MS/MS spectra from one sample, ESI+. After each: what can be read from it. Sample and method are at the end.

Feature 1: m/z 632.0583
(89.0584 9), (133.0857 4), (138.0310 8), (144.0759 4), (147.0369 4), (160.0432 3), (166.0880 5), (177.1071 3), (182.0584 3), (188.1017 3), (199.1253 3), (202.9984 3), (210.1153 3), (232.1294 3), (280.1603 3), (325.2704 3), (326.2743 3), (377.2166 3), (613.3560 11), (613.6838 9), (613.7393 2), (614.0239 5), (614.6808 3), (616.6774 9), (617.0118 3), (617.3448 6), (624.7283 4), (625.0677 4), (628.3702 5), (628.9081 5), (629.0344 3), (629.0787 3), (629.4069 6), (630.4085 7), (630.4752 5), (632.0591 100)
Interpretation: Small ions: 144.0759 C5H10N3O2+, 133.0857 C6H13O3+, 89.0584 C4H9O2+. Commonly read as 133.0857 (polyethylene glycol unit), 89.0584 (polyethylene glycol unit), though other structures fit. No formula scored well. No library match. Elutes at 7.2 min.

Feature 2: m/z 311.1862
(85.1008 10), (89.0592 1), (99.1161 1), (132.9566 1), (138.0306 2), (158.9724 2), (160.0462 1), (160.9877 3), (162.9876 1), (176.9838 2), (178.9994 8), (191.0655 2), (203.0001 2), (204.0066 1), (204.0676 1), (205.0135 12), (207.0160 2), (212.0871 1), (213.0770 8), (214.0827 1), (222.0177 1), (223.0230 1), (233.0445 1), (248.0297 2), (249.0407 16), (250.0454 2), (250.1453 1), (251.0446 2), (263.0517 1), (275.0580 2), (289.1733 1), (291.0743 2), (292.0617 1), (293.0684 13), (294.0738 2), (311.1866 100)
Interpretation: Small ions: 99.1161 C7H15+, 89.0592 C4H9O2+, 85.1008 C6H13+. No formula scored well. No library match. Elutes at 7.1 min.

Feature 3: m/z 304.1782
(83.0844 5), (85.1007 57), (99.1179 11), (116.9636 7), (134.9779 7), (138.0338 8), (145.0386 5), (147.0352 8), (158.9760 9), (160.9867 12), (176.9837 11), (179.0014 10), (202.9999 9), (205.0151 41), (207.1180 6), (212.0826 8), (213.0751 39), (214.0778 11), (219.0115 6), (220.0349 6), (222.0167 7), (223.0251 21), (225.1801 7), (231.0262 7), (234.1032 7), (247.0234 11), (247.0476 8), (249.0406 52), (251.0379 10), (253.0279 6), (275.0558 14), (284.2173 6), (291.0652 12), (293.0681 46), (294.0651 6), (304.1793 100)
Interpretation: Small ions: 85.1007 C6H13+, 83.0844 C6H11+. No formula scored well. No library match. Elutes at 6.6 min.

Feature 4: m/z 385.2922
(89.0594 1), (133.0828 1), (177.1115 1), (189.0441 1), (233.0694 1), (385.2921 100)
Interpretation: The ion is C20H42NaO5+. This ion alone may not settle the call. Elutes at 6.5 min.

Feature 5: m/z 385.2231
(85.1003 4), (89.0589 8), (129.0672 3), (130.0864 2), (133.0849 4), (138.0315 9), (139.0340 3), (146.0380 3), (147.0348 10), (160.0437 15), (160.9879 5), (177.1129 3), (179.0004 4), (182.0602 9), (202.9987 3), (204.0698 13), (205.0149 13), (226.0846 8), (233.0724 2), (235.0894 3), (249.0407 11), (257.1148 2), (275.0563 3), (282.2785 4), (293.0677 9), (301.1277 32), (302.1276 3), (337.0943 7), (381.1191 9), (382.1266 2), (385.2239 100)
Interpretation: Small ions: 133.0849 C6H13O3+, 89.0589 C4H9O2+, 85.1003 C6H13+. Commonly read as 89.0589 (polyethylene glycol unit), though other structures fit. No formula scored well. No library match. Elutes at 6.4 min.

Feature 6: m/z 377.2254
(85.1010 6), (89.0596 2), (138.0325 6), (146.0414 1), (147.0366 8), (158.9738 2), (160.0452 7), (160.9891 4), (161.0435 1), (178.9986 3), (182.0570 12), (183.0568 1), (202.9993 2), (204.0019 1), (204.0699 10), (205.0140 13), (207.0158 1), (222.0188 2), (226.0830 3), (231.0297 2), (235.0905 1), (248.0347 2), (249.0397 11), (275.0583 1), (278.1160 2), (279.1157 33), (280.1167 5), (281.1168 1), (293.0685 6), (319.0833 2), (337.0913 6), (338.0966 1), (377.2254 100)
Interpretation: Small ions: 89.0596 C4H9O2+, 85.1010 C6H13+. No formula scored well. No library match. Elutes at 7.0 min.

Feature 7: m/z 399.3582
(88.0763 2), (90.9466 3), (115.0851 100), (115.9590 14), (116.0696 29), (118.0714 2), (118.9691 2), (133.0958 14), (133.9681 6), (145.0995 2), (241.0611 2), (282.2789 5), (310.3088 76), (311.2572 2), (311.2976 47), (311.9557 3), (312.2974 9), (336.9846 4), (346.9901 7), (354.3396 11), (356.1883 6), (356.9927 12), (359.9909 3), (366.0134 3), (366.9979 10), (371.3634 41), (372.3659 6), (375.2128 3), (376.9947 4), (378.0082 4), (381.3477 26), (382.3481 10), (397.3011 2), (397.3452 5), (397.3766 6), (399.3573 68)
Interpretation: Small ions: 133.0958 C5H13N2O2+, 116.0696 C5H10NO2+, 115.0851 C5H11N2O+. No formula scored well. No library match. Elutes at 6.9 min.

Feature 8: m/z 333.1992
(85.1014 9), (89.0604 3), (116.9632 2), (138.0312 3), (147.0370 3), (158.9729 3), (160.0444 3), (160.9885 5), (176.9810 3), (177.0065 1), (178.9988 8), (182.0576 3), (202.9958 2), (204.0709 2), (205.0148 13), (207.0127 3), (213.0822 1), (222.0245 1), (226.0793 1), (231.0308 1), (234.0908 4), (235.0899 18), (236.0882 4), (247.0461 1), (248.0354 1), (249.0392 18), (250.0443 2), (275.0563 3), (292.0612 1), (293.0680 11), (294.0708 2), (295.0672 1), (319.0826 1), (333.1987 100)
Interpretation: Probably not a sample metabolite as such: calcium adduct ion, CaC13H33N4OS+. (p = 0.53). Elutes at 7.1 min.

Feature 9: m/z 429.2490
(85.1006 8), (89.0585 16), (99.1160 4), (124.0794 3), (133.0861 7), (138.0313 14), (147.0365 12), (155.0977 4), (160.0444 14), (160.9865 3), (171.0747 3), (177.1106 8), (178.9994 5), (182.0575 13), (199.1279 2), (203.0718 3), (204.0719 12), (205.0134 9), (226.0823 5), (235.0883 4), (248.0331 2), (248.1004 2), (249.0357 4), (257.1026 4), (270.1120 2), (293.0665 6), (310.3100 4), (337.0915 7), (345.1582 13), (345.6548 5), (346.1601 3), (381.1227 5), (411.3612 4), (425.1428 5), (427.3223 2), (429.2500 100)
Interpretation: Small ions: 171.0747 C7H11N2O3+, 99.1160 C7H15+, 89.0585 C4H9O2+, 85.1006 C6H13+. Commonly read as 89.0585 (polyethylene glycol unit), though other structures fit. No formula scored well. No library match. Elutes at 6.3 min.

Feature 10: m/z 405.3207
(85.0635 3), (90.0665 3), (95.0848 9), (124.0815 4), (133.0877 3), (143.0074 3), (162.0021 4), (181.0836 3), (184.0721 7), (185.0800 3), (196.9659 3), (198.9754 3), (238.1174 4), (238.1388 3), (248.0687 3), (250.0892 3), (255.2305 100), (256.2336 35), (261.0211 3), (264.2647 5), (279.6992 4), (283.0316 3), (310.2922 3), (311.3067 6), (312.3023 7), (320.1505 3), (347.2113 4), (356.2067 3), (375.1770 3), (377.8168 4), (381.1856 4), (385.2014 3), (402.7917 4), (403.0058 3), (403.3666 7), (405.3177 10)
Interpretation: C22H45O6+; most likely C22H44O6 as [M+H]+. No structure assigned. (p = 0.75). Elutes at 6.8 min.
Assigned peaks: 95.0848 = C7H11+ | 255.2305 = C16H31O2+ | 405.3177 = precursor
Chance of each structure for C22H44O6 [M+H]+: 2-[2-[2-(2-hydroxyethoxy)ethoxy]ethoxy]ethyl tetradecanoate, CCCCCCCCCCCCCC(=O)OCCOCCOCCOCCO 0.38 | not listed 0.62

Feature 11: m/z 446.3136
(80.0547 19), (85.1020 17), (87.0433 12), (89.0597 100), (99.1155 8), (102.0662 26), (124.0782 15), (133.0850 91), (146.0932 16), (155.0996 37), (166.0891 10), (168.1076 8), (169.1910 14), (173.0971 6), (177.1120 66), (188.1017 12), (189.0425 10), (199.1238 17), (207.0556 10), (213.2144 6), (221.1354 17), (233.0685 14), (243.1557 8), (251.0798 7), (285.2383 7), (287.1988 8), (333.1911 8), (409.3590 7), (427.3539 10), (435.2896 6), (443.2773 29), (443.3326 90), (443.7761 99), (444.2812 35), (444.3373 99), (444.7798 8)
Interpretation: Small ions: 133.0850 C6H13O3+, 99.1155 C7H15+, 89.0597 C4H9O2+, 87.0433 C4H7O2+. Commonly read as 133.0850 (polyethylene glycol unit), 89.0597 (polyethylene glycol unit), though other structures fit. No formula scored well. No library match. Elutes at 6.3 min.

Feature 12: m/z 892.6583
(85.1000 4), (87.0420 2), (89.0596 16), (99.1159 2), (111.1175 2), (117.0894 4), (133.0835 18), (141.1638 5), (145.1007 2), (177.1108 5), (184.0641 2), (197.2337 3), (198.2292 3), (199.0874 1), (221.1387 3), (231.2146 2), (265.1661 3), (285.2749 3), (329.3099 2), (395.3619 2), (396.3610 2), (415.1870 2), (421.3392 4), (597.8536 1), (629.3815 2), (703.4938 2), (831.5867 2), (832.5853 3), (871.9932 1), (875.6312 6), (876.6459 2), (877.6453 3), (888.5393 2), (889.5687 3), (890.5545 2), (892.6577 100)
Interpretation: Small ions: 145.1007 C11H13+, 99.1159 C7H15+, 89.0596 C4H9O2+, 85.1000 C6H13+. Commonly read as 89.0596 (polyethylene glycol unit), though other structures fit. No formula scored well. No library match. Elutes at 6.9 min.

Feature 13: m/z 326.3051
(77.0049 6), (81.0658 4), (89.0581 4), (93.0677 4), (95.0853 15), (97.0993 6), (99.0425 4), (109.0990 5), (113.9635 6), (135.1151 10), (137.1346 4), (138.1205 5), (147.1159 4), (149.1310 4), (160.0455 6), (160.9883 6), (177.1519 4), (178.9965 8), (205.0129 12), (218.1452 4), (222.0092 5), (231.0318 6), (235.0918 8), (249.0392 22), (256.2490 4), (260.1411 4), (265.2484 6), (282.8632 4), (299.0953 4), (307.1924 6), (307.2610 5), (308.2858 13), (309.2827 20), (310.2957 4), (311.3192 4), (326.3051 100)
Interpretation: The ion is C20H40NO2+. Elutes at 6.7 min.

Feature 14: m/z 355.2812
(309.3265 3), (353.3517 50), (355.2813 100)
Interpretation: The ion is C19H40NaO4+. This ion alone may not settle the call. Elutes at 6.7 min.

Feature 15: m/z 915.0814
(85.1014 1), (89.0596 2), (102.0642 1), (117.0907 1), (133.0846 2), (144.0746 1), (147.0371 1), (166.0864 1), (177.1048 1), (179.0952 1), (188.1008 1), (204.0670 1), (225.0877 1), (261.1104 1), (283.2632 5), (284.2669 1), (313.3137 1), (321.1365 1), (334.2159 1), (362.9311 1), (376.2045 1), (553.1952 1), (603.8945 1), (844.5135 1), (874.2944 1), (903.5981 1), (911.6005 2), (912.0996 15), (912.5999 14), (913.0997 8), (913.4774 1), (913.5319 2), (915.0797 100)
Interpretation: Small ions: 117.0907 C6H13O2+, 89.0596 C4H9O2+. No formula scored well. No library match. Elutes at 7.2 min.

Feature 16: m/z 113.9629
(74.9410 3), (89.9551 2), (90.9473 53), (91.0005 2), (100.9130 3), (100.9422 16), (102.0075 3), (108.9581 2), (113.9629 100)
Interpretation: Reads as inorganic or metal-containing ion. (p = 0.80). Elutes at 6.7 min.
